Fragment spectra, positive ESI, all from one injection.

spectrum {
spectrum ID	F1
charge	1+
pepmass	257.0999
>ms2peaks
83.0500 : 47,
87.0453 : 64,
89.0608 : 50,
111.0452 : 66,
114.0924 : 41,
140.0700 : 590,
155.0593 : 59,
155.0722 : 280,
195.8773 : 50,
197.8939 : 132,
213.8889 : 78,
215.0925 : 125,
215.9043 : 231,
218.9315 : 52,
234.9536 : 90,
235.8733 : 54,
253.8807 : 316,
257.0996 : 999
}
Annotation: Composition C10H18NaO6+; not identified further. Another ion of the same compound would help confirm this. Much of the strong signal is not assigned to this ion. RT = 0.3 min

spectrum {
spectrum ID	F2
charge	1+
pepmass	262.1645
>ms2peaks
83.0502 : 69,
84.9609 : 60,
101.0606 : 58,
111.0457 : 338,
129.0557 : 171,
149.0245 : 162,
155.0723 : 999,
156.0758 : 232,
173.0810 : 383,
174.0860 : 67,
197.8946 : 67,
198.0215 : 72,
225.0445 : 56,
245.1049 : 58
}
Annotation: Ion formula probably C12H24NO5+. This scan alone may not settle the call. Much of the strong signal is not assigned to this ion. RT = 0.3 min

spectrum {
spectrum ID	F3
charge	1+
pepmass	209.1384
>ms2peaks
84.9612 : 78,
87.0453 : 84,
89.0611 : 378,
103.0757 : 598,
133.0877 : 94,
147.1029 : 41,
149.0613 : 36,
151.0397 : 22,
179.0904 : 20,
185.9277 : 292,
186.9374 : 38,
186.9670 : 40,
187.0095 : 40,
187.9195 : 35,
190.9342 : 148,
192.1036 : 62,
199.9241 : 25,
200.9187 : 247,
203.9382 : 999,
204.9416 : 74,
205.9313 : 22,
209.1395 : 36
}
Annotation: Composition C9H21O5+; not identified further. Much of the strong signal is not assigned to this ion. RT = 0.3 min

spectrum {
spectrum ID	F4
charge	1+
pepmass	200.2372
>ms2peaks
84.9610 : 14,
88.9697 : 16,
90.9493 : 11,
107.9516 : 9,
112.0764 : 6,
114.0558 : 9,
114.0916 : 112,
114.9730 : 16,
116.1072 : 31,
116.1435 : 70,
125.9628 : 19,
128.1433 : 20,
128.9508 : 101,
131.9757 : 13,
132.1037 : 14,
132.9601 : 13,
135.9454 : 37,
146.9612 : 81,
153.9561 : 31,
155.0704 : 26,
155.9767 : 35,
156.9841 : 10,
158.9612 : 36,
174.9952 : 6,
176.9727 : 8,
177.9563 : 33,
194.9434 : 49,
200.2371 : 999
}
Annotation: Ion formula probably C13H30N+. This scan alone may not settle the call. RT = 0.3 min

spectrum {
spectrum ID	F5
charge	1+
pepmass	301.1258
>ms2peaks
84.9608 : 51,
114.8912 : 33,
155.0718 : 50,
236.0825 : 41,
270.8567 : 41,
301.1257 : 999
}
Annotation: Ion formula probably C12H22NaO7+. This scan alone may not settle the call. RT = 0.3 min

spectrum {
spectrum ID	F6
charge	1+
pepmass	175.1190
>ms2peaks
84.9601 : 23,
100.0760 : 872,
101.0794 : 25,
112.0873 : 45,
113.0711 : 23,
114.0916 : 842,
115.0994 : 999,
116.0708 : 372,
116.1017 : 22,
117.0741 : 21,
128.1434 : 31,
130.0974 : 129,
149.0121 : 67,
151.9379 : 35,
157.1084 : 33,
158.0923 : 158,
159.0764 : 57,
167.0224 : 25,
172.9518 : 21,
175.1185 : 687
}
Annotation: Composition C6H15N4O2+; not identified further. RT = 0.3 min

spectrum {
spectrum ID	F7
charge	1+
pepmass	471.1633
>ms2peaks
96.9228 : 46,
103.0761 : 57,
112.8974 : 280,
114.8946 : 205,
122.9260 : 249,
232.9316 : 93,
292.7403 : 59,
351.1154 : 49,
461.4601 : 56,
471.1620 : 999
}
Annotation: Ion formula probably C20H32KO10+. Another ion of the same compound would help confirm this. RT = 0.3 min

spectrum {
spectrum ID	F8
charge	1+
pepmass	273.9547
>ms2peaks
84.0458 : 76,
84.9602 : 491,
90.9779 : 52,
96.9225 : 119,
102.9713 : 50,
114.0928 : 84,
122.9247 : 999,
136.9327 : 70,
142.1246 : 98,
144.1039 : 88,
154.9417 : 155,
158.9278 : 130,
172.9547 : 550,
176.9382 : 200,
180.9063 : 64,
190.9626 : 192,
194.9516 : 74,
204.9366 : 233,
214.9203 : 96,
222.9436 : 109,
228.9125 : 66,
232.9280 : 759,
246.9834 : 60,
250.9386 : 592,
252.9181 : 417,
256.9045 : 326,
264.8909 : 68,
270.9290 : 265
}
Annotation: Likely inorganic or metal-containing ion. This scan alone may not settle the call. RT = 0.3 min

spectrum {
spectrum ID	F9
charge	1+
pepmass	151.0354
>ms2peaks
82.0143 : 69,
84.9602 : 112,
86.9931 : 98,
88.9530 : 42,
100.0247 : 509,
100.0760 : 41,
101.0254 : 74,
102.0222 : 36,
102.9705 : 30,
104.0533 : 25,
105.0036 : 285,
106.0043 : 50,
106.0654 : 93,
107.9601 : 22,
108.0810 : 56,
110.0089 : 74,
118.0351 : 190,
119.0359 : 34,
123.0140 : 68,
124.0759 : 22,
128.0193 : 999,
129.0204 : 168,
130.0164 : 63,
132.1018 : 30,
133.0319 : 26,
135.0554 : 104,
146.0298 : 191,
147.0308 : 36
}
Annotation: Probably not a sample metabolite as such: magnesium adduct ion, MgC5H7N2O2+. RT = 0.3 min

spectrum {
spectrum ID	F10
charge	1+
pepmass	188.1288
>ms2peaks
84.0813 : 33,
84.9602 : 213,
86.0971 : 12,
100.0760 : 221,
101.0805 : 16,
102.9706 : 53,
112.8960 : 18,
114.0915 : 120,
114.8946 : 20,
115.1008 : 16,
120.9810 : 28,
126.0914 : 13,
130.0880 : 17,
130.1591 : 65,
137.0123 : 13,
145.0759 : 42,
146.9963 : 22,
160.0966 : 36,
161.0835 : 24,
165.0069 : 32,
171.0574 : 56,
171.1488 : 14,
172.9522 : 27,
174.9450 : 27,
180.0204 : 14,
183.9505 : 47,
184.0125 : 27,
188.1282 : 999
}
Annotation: Ion formula probably C9H18NO3+. RT = 0.3 min

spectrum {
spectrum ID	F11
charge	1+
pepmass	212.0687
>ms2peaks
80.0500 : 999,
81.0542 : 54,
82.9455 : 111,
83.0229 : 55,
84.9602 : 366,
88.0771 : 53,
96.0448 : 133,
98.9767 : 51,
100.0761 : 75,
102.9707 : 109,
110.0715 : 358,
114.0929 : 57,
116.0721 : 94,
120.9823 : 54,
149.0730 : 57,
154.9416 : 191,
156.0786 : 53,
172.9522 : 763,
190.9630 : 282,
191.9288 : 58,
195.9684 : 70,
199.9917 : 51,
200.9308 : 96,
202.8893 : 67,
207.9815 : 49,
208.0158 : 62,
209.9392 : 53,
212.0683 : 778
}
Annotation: Ion formula probably C8H15KNO3+. Another ion of the same compound would help confirm this. RT = 0.3 min

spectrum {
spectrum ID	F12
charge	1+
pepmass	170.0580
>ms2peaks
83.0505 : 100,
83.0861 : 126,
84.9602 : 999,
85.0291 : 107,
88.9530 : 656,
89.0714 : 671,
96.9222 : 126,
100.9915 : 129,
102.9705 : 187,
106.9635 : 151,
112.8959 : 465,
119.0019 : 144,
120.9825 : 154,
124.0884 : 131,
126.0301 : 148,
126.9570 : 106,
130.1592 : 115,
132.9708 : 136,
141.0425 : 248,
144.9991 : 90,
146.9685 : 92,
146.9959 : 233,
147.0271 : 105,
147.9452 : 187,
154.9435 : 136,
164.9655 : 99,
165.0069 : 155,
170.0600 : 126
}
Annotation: Low-mass fragments fit 89.0714 C3H9N2O+. RT = 0.3 min

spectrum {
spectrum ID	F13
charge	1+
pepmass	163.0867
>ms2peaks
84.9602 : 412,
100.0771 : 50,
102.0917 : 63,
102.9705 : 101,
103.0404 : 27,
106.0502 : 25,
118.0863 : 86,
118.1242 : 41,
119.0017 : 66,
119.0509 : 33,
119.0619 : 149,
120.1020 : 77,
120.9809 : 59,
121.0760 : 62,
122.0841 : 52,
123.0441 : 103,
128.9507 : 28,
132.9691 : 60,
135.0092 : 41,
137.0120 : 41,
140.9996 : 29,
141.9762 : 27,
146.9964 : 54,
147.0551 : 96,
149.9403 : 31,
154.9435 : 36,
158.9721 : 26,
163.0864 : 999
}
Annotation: Ion formula probably C9H11N2O+. RT = 0.3 min

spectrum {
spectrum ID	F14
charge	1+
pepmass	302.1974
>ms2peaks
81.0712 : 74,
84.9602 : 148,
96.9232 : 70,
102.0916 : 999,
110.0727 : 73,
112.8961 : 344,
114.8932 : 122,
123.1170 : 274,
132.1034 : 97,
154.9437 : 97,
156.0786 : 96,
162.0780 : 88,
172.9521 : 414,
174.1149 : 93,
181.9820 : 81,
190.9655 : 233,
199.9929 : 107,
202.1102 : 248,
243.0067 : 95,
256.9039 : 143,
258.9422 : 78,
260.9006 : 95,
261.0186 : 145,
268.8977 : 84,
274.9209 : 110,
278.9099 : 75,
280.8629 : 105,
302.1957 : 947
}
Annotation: Ion formula probably C15H28NO5+. This scan alone may not settle the call. RT = 0.4 min

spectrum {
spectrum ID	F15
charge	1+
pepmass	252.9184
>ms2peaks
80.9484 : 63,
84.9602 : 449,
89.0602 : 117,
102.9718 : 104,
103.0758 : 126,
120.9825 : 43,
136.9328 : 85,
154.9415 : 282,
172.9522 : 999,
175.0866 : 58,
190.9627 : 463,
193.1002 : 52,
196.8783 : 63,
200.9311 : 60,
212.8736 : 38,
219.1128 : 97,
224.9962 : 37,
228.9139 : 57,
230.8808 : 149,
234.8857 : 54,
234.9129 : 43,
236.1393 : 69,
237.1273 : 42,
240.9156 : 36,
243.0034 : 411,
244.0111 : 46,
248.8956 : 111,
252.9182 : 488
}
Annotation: Neutral losses: HPO3 to 172.9522, H3PO4 to 154.9415. RT = 0.4 min

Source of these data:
Sample origin: Homo sapiens
Mass spectrometer: Q Exactive
Preparation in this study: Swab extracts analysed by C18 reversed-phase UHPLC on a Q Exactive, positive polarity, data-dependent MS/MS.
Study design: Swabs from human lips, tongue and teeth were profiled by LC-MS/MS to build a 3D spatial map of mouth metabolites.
Method: C18 RP-UHPLC, Q Exactive, positive mode
Material: mouth swab
Dataset: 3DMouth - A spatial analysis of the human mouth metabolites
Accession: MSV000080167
